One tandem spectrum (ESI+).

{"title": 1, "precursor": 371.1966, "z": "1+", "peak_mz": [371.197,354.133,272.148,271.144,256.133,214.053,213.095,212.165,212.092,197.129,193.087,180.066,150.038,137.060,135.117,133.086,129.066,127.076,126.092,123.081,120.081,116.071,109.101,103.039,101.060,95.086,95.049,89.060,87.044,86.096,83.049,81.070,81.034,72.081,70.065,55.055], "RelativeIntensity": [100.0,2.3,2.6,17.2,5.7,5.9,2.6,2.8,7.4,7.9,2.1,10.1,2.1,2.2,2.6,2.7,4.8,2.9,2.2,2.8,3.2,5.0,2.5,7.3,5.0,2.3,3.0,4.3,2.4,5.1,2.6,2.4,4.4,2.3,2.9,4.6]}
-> Best ion formula, uncertain: C21H27N2O4+. This ion alone may not settle the call. (p = 0.57). Retention 183 s.
Peak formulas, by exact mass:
  55.055 C4H7+
  70.065 C4H8N+
  72.081 C4H10N+
  81.034 C5H5O+
  81.070 C6H9+
  83.049 C5H7O+
  86.096 C5H12N+
  87.044 C4H7O2+
  95.049 C6H7O+
  95.086 C7H11+
  101.060 C5H9O2+
  103.039 C4H7O3+
  109.101 C8H13+
  116.071 C5H10NO2+
  120.081 C8H10N+
  123.081 C8H11O+
  126.092 C7H12NO+
  127.076 C7H11O2+
  129.066 C5H9N2O2+
  135.117 C10H15+
  137.060 C8H9O2+
  180.066 C9H10NO3+
  193.087 C11H13O3+
  197.129 C10H17N2O2+
  212.092 C10H14NO4+
  212.165 C12H22NO2+
  256.133 C16H18NO2+
  271.144 C16H19N2O2+
  371.197 precursor

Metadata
Organism: Homo sapiens
MS platform: Q Exactive
Study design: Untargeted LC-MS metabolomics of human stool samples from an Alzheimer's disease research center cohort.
Material: stool
Project: U19 Stanford ADRC Samples
